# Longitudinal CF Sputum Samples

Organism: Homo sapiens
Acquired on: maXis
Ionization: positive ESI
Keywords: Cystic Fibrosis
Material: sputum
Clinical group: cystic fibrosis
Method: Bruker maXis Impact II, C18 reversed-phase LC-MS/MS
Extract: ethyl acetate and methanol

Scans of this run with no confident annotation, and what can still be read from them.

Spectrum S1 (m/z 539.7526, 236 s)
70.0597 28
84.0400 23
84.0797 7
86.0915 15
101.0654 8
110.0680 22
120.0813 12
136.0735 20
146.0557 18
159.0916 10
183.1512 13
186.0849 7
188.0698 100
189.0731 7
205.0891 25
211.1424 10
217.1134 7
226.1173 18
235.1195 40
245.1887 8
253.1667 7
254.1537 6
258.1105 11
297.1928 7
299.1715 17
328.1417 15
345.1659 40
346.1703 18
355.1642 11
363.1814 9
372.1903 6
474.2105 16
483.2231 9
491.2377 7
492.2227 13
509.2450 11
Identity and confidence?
Low-mass fragments fit 120.0813 C8H10N+, 84.0797 C5H10N+.

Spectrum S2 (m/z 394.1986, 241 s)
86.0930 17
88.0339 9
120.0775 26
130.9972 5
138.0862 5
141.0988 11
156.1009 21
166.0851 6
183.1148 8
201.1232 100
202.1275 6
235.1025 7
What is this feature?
[M+H]+ of C19H27N3O6; a weak lead is Asp-Ile-Phe, CCC(C)C(NC(=O)C(N)CC(=O)O)C(=O)NC(Cc1ccccc1)C(=O)O or something close to it.
Peaks: m/z 201.1232 C9H17N2O3+ | m/z 183.1148 C14H15+ | m/z 166.0851 C9H12NO2+ | m/z 156.1009 C8H14NO2+ | m/z 138.0862 C3H12N3O3+ | m/z 130.9972 C4H3O5+
Possible structures for C19H27N3O6 [M+H]+ (probability): Asp-Ile-Phe, CCC(C)C(NC(=O)C(N)CC(=O)O)C(=O)NC(Cc1ccccc1)C(=O)O: 0.51 | Asp-Leu-Phe, CC(C)CC(NC(=O)C(N)CC(=O)O)C(=O)NC(Cc1ccccc1)C(=O)O: 0.07 | not listed: 0.42

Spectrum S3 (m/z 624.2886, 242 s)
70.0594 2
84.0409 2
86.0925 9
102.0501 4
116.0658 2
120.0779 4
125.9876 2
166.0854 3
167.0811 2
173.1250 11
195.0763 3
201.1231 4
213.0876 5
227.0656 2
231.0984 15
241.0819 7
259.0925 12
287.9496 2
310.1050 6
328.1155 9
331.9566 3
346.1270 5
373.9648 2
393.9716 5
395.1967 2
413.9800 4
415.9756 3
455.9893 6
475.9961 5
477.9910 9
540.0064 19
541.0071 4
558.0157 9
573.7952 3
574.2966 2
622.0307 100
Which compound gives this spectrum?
Likely formula C28H41N5O11 ([M+H]+, ion C28H42N5O11+). Some main peaks are unassigned, so the spectrum may be mixed.

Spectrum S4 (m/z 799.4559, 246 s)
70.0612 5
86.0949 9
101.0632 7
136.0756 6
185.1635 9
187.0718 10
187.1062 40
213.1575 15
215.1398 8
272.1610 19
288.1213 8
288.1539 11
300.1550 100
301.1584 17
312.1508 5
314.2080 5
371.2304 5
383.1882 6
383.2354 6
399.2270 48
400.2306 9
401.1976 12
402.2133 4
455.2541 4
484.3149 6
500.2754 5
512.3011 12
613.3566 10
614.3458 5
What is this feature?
Low-mass fragments fit 136.0756 C8H10NO+, 86.0949 C5H12N+.

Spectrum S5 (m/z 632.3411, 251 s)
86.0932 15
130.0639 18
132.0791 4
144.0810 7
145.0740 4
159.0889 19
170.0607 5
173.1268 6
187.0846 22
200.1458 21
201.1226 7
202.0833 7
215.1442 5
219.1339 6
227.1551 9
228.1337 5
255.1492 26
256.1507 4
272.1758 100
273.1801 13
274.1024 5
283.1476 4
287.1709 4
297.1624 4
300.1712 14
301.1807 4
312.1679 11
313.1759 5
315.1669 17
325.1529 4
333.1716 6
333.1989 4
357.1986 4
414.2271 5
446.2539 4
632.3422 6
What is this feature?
Low-mass fragments fit 144.0810 C10H10N+, 130.0639 C9H8N+.

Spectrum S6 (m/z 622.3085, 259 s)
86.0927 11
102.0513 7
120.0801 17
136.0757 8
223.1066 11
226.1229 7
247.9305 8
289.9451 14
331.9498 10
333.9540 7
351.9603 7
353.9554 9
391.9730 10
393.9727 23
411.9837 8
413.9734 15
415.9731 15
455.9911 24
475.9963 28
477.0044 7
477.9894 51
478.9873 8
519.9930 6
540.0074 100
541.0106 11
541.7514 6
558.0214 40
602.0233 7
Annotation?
The ion is C29H44N5O10+. This scan alone may not settle the call.

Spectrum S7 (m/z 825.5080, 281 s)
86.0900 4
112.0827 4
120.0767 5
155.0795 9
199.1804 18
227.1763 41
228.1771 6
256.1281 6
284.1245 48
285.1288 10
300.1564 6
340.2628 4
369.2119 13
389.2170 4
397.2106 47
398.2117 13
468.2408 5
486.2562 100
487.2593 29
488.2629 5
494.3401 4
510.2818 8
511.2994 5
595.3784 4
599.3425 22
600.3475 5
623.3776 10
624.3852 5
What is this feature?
Best ion formula, uncertain: C39H69N8O11+.
Peaks: m/z 199.1804 C11H23N2O+ | m/z 120.0767 C3H10N3O2+

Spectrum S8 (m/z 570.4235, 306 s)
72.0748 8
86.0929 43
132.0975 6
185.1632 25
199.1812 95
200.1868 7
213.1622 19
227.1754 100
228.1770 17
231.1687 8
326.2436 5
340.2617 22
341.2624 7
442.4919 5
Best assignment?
Likely formula C29H55N5O6 ([M+H]+, ion C29H56N5O6+).

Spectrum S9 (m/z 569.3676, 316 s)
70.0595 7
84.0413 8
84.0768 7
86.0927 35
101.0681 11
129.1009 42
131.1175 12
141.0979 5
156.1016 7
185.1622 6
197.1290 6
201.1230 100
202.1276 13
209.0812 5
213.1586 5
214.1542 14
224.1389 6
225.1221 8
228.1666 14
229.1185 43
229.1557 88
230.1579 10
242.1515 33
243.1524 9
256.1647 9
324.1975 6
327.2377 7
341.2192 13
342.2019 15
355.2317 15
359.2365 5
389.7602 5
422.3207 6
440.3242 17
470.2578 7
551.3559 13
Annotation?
Likely formula C27H48N6O7 ([M+H]+, ion C27H49N6O7+).
Peaks: m/z 551.3559 C27H47N6O6+ loss of H2O | m/z 470.2578 C21H36N5O7+ loss of C6H13N | m/z 422.3207 C20H44N3O6+ | m/z 355.2317 C17H31N4O4+ | m/z 342.2019 C16H28N3O5+ | m/z 341.2192 C18H31NO5+• | m/z 327.2377 C16H31N4O3+ | m/z 256.1647 C12H22N3O3+ | m/z 242.1515 C16H20NO+ | m/z 225.1221 C11H17N2O3+ | m/z 224.1389 C11H18N3O2+ | m/z 214.1542 C10H20N3O2+ | m/z 213.1586 C11H21N2O2+ | m/z 201.1230 C9H17N2O3+ | m/z 156.1016 C8H14NO2+ | m/z 131.1175 C6H15N2O+ | m/z 129.1009 C6H13N2O+

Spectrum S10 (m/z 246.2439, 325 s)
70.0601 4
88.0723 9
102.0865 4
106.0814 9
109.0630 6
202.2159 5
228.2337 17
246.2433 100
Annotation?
The ion is C14H32NO2+. This scan alone may not settle the call.

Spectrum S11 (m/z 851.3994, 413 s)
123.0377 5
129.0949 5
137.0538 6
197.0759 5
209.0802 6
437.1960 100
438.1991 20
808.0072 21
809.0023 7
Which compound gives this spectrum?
Best ion formula, uncertain: C48H60NaO12+.
Peaks: m/z 209.0802 C11H13O4+ | m/z 197.0759 C8H14NaO4+

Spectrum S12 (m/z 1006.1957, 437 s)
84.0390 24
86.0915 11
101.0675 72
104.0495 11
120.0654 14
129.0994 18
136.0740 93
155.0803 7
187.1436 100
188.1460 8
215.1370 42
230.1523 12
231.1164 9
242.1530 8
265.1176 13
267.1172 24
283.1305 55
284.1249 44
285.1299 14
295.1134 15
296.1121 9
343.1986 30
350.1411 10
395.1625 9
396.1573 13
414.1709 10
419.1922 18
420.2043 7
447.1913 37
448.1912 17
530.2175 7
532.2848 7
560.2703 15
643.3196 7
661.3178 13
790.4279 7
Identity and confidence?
Low-mass fragments fit 120.0654 C4H10NO3+, 104.0495 C7H6N+.

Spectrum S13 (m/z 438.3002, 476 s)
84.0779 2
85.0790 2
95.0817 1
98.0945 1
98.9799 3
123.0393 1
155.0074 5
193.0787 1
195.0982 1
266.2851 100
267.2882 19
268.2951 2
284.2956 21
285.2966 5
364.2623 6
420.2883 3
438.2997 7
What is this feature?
Best ion formula, uncertain: C21H45NO6P+. Another ion of the same compound would help confirm this.

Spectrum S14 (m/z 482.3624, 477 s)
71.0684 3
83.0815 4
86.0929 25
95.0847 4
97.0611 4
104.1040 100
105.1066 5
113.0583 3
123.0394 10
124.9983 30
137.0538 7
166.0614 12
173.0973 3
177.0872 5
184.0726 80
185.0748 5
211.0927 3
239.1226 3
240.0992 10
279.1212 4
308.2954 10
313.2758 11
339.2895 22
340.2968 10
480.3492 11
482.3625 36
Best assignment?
Likely formula C24H52NO6P ([M+H]+, ion C24H53NO6P+). Class: Glycerophospholipids. This scan alone may not settle the call.
Peaks: m/z 482.3625 precursor | m/z 339.2895 C21H39O3+ | m/z 313.2758 C22H35N+• | m/z 184.0726 C5H15NO4P+ | m/z 166.0614 C5H13NO3P+ | m/z 124.9983 C2H6O4P+ | m/z 95.0847 C7H11+

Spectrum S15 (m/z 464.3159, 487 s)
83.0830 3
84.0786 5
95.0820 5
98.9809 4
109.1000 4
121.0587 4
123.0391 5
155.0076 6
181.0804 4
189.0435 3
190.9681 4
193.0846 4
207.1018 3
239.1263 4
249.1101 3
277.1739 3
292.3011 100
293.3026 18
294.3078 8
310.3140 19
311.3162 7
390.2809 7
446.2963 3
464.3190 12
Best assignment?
The ion is C23H47NO6P+. This scan alone may not settle the call.

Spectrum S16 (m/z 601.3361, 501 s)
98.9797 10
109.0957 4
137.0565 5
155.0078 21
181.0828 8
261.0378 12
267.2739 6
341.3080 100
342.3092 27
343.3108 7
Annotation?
Best ion formula, uncertain: C27H54O12P+. Another ion of the same compound would help confirm this.
